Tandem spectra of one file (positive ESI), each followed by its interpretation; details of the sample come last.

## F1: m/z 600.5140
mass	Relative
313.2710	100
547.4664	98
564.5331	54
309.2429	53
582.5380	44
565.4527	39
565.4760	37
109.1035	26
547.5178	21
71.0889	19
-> Neutral losses: H2O + NH3 to 565.4760. Eluted at 600 s.

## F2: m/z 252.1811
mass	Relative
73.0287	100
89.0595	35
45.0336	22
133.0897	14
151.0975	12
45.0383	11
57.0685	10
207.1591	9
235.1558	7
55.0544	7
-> Tentatively 2-[2-(2-butoxyethoxy)ethoxy]ethyl formate, CCCCOCCOCCOCCOC=O (C11H22O5, [M+NH4]+). Likely class: Carboxylic acids and derivatives. Eluted at 601 s.
Peaks: 45.0336 C2H5O+ | 55.0544 C4H7+ | 73.0287 C3H5O2+ | 89.0595 C4H9O2+ | 151.0975 C6H15O4+ | 207.1591 C10H23O4+ | 235.1558 C11H23O5+
Candidates for C11H22O5 [M+NH4]+, with the chance of each: 52% 2-[2-(2-butoxyethoxy)ethoxy]ethyl formate, CCCCOCCOCCOCCOC=O | 48% something else

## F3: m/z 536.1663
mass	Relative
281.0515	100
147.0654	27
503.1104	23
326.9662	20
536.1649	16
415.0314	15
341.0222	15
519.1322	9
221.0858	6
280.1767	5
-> Likely siloxane background ion. Eluted at 601 s.

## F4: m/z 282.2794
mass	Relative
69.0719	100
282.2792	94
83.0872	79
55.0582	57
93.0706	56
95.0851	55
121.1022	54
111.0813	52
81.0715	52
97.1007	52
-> The ion is C18H36NO+. Likely class: Fatty Acyls. May be an in-source fragment. Eluted at 602 s.
Peaks: 93.0706 C7H9+ | 95.0851 C7H11+ | 97.1007 C7H13+ | 111.0813 C7H11O+ | 121.1022 C9H13+ | 282.2792 C18H36NO+ (precursor)

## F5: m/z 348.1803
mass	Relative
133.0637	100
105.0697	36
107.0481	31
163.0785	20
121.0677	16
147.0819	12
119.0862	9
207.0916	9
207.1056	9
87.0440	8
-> Ion C19H26NO5+, likely [M+NH4]+ of C19H22O5; structure open. Eluted at 602 s.
Peaks: 87.0440 C4H7O2+ | 105.0697 C8H9+ | 107.0481 C7H7O+ | 119.0862 C9H11+ | 133.0637 C9H9O+
Candidates for C19H22O5 [M+NH4]+, with the chance of each: 18% OCC(O)COc1ccc(Cc2ccc(OCC3CO3)cc2)cc1 | 6% OCC(O)COc1ccccc1Cc1ccccc1OCC1CO1 | 5% OCC(O)COc1ccccc1Cc1ccc(OCC2CO2)cc1 | 71% something else

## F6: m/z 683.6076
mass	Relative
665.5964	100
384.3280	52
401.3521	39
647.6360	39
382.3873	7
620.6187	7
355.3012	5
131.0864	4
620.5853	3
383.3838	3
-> Neutral losses: H2O to 665.5964. Tentative formulas, best first: C44H79N2O3+, score 0.60. If right, neutral C44H78N2O3, [M+H]+. Assuming C44H79N2O3+: main product ions: 665.5964 C44H77N2O2+, 401.3521 C26H45N2O+, 384.3280 C26H42NO+, 355.3012 C25H39O+, 131.0864 C10H11+. Eluted at 604 s.

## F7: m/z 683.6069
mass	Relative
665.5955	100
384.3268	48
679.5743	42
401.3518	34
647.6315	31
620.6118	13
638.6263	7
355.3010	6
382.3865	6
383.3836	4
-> Neutral losses: H2O to 665.5955, HCl to 647.6315. Eluted at 605 s.

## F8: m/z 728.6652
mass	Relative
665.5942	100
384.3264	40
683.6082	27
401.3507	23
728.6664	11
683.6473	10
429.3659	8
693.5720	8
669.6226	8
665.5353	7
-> Neutral losses: C2H7N to 683.6082. Tentative formulas, best first: C46H86N3O3+, score 0.38. Eluted at 606 s.

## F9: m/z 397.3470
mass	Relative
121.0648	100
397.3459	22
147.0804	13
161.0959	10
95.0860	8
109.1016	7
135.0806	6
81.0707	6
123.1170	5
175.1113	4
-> Ion C28H45O+, likely [M+H]+ of C28H44O; structure open. Eluted at 611 s.
Peaks: 81.0707 C6H9+ | 95.0860 C7H11+ | 109.1016 C8H13+ | 121.0648 C8H9O+ | 123.1170 C9H15+ | 135.0806 C9H11O+ | 147.0804 C10H11O+ | 161.0959 C11H13O+ | 397.3459 C28H45O+ (precursor)
Candidates for C28H44O [M+H]+, with the chance of each: 10% CC(C)C(C)CCC(C)C1CCC2C3CCC4=CC(=O)C=CC4(C)C3CCC12C (in silico) | 6% CCC(CCC(C)C1CCC2C1CCC1C2CCC2=CC(=O)C=CC21C)C(C)C | 84% something else

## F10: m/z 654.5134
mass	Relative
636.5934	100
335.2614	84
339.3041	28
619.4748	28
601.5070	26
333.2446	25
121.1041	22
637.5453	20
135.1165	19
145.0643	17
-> Tentative composition C41H68NO5+. This scan alone may not settle the call. Eluted at 613 s.

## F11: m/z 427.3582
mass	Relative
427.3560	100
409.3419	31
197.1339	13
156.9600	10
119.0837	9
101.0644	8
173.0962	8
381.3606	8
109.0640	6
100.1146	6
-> Tentative composition C29H47O2+. Another ion of the same compound would help confirm this. Eluted at 615 s.

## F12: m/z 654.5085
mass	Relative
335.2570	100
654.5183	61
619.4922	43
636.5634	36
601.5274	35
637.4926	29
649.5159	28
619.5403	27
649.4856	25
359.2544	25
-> Tentative composition C41H68NO5+. Eluted at 615 s.

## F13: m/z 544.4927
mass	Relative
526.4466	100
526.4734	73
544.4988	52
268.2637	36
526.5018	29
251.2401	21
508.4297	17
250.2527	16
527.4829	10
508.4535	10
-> Tentative composition C32H66NO5+. This scan alone may not settle the call. Much of the strong signal is not assigned to this ion. Eluted at 617 s.

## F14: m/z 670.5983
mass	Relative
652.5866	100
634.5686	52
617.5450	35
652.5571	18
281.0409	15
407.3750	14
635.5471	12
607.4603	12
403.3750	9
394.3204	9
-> The ion is C40H80NO6+. Eluted at 619 s.

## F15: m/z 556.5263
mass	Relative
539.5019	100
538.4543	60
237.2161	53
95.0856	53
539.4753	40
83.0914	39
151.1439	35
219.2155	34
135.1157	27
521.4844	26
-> Tentative composition C34H70NO4+. This scan alone may not settle the call. Eluted at 624 s.

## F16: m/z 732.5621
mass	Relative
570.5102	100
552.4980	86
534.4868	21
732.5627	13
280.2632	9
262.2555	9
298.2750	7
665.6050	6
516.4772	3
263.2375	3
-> Tentatively the lipid HexCer 34:1;O4 (C40H77NO10, [M+H]+). Eluted at 624 s.
Peaks: 280.2632 C18H34NO+ | 298.2750 C18H36NO2+ | 534.4868 C34H64NO3+ | 552.4980 C34H66NO4+ | 570.5102 C34H68NO5+ | 732.5627 C40H78NO10+ (precursor)

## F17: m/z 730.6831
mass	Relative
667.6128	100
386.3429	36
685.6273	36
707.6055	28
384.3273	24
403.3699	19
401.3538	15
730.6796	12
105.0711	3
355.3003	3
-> Neutral losses: C2H7N to 685.6273. Tentative formulas, best first: C46H88N3O3+, score 0.22. Eluted at 627 s.

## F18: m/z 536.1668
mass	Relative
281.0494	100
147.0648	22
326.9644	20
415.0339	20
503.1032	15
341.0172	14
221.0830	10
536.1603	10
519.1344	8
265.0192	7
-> Likely siloxane background ion. Eluted at 627 s.

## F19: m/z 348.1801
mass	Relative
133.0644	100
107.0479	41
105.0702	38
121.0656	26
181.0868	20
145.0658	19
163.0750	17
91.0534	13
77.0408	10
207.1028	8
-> Ion C19H26NO5+, likely [M+NH4]+ of C19H22O5; structure open. Eluted at 633 s.
Peaks: 91.0534 C7H7+ | 105.0702 C8H9+ | 121.0656 C8H9O+ | 133.0644 C9H9O+ | 145.0658 C10H9O+ | 163.0750 C10H11O2+ | 181.0868 C10H13O3+ | 207.1028 C12H15O3+
Candidates for C19H22O5 [M+NH4]+, with the chance of each: 18% OCC(O)COc1ccc(Cc2ccc(OCC3CO3)cc2)cc1 | 6% OCC(O)COc1ccccc1Cc1ccccc1OCC1CO1 | 5% OCC(O)COc1ccccc1Cc1ccc(OCC2CO2)cc1 | 71% something else

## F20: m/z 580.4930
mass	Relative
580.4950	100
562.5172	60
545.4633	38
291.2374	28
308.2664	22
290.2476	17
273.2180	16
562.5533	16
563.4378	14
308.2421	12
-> Tentative composition C35H66NO5+. Eluted at 634 s.

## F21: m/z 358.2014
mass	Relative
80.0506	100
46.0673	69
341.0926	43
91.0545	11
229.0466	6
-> Small ions: 91.0545 C7H7+, 80.0506 C5H6N+. Eluted at 635 s.

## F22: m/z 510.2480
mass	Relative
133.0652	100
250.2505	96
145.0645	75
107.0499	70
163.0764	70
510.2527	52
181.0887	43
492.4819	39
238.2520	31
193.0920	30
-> Tentative composition C29H36NO7+. Another ion of the same compound would help confirm this. Eluted at 635 s.
Peaks: 107.0499 C7H7O+ | 133.0652 C9H9O+ | 145.0645 C10H9O+ | 163.0764 C10H11O2+ | 181.0887 C13H11N+• | 510.2527 C29H36NO7+ (precursor)

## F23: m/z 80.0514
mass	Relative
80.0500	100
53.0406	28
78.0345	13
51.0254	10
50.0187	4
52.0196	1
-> The ion is C5H6N+. Eluted at 636 s.

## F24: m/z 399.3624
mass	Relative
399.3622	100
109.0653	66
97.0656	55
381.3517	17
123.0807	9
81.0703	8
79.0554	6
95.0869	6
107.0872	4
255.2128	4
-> Tentatively campest-4-en-3-one, CC(C)C(C)CCC(C)C1CCC2C3CCC4=CC(=O)CCC4(C)C3CCC12C (C28H46O, [M+H]+). Likely class: Steroids and steroid derivatives. Eluted at 636 s.
Peaks: 79.0554 C6H7+ | 81.0703 C6H9+ | 95.0869 C7H11+ | 97.0656 C6H9O+ | 109.0653 C7H9O+ | 123.0807 C8H11O+ | 255.2128 C19H27+ | 381.3517 C28H45+ | 399.3622 C28H47O+ (precursor)
Candidates for C28H46O [M+H]+, with the chance of each: 69% campest-4-en-3-one, CC(C)C(C)CCC(C)C1CCC2C3CCC4=CC(=O)CCC4(C)C3CCC12C | 3% CCC(C)CCCC(C)C1CCC2C3CCC4=CC(=O)CCC4(C)C3CCC12C | 28% something else

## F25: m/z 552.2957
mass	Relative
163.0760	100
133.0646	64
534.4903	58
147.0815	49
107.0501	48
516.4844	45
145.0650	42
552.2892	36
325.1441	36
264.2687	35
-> Tentative composition C32H42NO7+. This scan alone may not settle the call. Eluted at 636 s.
Peaks: 107.0501 C7H7O+ | 133.0646 C9H9O+ | 145.0650 C10H9O+ | 147.0815 C10H11O+ | 163.0760 C10H11O2+ | 264.2687 C18H34N+ | 325.1441 C20H21O4+

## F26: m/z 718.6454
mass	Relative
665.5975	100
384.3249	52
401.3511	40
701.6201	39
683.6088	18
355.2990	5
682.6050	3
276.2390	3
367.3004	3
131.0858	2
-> Ion C44H84N3O4+, likely [M+NH4]+ of C44H80N2O4; structure open. Eluted at 636 s.
Peaks: 355.2990 C25H39O+ | 401.3511 C26H45N2O+ | 665.5975 C44H77N2O2+ | 683.6088 C44H79N2O3+ | 701.6201 C44H81N2O4+
Candidates for C44H80N2O4 [M+NH4]+, with the chance of each: 30% CCCCCCC(O)CCCCCCCCCCC(=O)NCc1cccc(CNC(=O)CCCCCCCCCCC(O)CCCCCC)c1 | 8% CCCCCCC(O)CCCCCCCCCCC(=O)NCc1ccc(CNC(=O)CCCCCCCCCCC(O)CCCCCC)cc1 | 62% something else

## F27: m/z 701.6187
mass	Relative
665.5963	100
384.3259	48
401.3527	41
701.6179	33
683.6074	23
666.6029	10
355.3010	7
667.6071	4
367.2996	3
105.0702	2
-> [M+H]+ of C44H80N2O4; a weak lead is CCCCCCC(O)CCCCCCCCCCC(=O)NCc1cccc(CNC(=O)CCCCCCCCCCC(O)CCCCCC)c1 or something close to it. Likely class: Fatty Acyls. Eluted at 636 s.
Peaks: 355.3010 C25H39O+ | 384.3259 C26H42NO+ | 401.3527 C26H45N2O+ | 665.5963 C44H77N2O2+ | 666.6029 C44H78N2O2+• | 683.6074 C44H79N2O3+ | 701.6179 C44H81N2O4+ (precursor)
Candidates for C44H80N2O4 [M+H]+, with the chance of each: 55% CCCCCCC(O)CCCCCCCCCCC(=O)NCc1cccc(CNC(=O)CCCCCCCCCCC(O)CCCCCC)c1 | 5% CCCCCCC(O)CCCCCCCCCCC(=O)NCc1ccc(CNC(=O)CCCCCCCCCCC(O)CCCCCC)cc1 | 40% something else

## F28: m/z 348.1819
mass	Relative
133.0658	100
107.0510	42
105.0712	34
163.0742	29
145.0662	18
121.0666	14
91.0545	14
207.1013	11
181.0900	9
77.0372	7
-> Ion C19H26NO5+, likely [M+NH4]+ of C19H22O5; structure open. Eluted at 637 s.
Peaks: 91.0545 C7H7+ | 105.0712 C8H9+ | 133.0658 C9H9O+ | 145.0662 C10H9O+ | 163.0742 C10H11O2+ | 207.1013 C12H15O3+
Candidates for C19H22O5 [M+NH4]+, with the chance of each: 18% OCC(O)COc1ccc(Cc2ccc(OCC3CO3)cc2)cc1 | 6% OCC(O)COc1ccccc1Cc1ccccc1OCC1CO1 | 5% OCC(O)COc1ccccc1Cc1ccc(OCC2CO2)cc1 | 71% something else

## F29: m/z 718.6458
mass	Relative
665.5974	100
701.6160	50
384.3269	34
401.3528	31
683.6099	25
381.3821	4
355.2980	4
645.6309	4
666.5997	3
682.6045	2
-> Ion C44H84N3O4+, likely [M+NH4]+ of C44H80N2O4; structure open. Eluted at 638 s.
Peaks: 381.3821 C24H49N2O+ | 384.3269 C26H42NO+ | 401.3528 C26H45N2O+ | 665.5974 C44H77N2O2+ | 683.6099 C44H79N2O3+ | 701.6160 C44H81N2O4+
Candidates for C44H80N2O4 [M+NH4]+, with the chance of each: 30% CCCCCCC(O)CCCCCCCCCCC(=O)NCc1cccc(CNC(=O)CCCCCCCCCCC(O)CCCCCC)c1 | 8% CCCCCCC(O)CCCCCCCCCCC(=O)NCc1ccc(CNC(=O)CCCCCCCCCCC(O)CCCCCC)cc1 | 62% something else

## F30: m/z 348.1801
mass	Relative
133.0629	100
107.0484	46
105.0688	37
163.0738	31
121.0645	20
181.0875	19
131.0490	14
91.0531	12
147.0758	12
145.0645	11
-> Ion C19H26NO5+, likely [M+NH4]+ of C19H22O5; structure open. Eluted at 638 s.
Peaks: 91.0531 C7H7+ | 105.0688 C8H9+ | 107.0484 C7H7O+ | 121.0645 C8H9O+ | 131.0490 C9H7O+ | 145.0645 C10H9O+ | 181.0875 C10H13O3+
Candidates for C19H22O5 [M+NH4]+, with the chance of each: 18% OCC(O)COc1ccc(Cc2ccc(OCC3CO3)cc2)cc1 | 6% OCC(O)COc1ccccc1Cc1ccccc1OCC1CO1 | 5% OCC(O)COc1ccccc1Cc1ccc(OCC2CO2)cc1 | 71% something else

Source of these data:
Instrument: TripleTOF 5600
Method: positive mode, TripleTOF 5600
Run type: pooled QC
Project: Nitrogen deposition soil samples
